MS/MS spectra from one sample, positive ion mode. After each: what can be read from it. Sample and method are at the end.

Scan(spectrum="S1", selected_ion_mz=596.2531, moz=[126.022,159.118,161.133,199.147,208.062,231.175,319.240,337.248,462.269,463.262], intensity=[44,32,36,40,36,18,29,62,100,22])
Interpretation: Tentatively 3-Sulfocholyltaurine, CC(CCC(=O)NCCS(=O)(=O)O)C1CCC2C3C(O)CC4CC(OS(=O)(=O)O)CCC4(C)C3CC(O)C12C or a related isomer (C26H45NO10S2, [M+H]+). Likely class: Steroids and steroid derivatives. Elutes at 198 s.
Peak formulas, by exact mass: 126.022 = C2H8NO3S+; 159.118 = C12H15+; 161.133 = C12H17+; 199.147 = C15H19+; 208.062 = C7H14NO4S+; 231.175 = C16H23O+; 319.240 = C24H31+
Candidates for C26H45NO10S2 [M+H]+, with the chance of each: 3-Sulfocholyltaurine, CC(CCC(=O)NCCS(=O)(=O)O)C1CCC2C3C(O)CC4CC(OS(=O)(=O)O)CCC4(C)C3CC(O)C12C 40%; CC(CCC(=O)NCCS(=O)(=O)O)C1CCC2C3C(OS(=O)(=O)O)CC4CC(O)CCC4(C)C3CC(O)C12C 13%; CC(CCC(=O)NCCS(=O)(=O)O)C1CCC2C3C(OS(=O)(=O)O)C(O)C4CC(O)CCC4(C)C3CCC12C 6%; other 41%

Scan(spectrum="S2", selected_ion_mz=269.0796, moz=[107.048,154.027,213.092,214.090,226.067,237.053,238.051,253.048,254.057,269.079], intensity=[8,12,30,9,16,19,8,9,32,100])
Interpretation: Likely formula C16H12O4 ([M+H]+, ion C16H13O4+). Elutes at 272 s.

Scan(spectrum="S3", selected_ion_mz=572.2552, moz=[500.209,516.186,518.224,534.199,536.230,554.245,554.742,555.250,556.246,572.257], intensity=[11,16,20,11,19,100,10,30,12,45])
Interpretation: Neutral losses: H2O to 554.245, 3 H2O to 518.224. Elutes at 229 s.

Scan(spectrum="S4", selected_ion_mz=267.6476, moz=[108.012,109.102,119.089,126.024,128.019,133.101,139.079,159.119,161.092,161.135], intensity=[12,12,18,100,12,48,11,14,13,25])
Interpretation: No annotation. Elutes at 314 s.

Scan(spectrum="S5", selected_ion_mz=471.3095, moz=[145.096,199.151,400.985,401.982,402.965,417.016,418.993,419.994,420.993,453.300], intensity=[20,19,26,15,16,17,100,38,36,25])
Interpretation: Ion formula probably C27H44NaO5+. A better scan would help confirm this. Some main peaks are unassigned, so the spectrum may be mixed. Elutes at 311 s.

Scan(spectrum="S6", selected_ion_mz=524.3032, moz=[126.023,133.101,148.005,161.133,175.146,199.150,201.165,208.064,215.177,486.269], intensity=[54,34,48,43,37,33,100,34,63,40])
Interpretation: By mass alone: 161.133 C12H17+. Elutes at 316 s.

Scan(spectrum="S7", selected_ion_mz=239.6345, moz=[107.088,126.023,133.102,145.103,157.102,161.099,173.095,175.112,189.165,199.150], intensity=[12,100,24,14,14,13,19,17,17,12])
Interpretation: Not annotated. Elutes at 266 s.

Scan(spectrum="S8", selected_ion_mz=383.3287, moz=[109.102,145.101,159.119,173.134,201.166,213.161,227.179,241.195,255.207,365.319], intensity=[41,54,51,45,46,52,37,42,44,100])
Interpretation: The ion is C27H43O+. Elutes at 314 s.

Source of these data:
Source given for the study: animalia
Instrument: maXis
Preparation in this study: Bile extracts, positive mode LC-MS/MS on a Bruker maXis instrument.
Material: bile
Method: positive mode LC-MS/MS, maXis
Dataset: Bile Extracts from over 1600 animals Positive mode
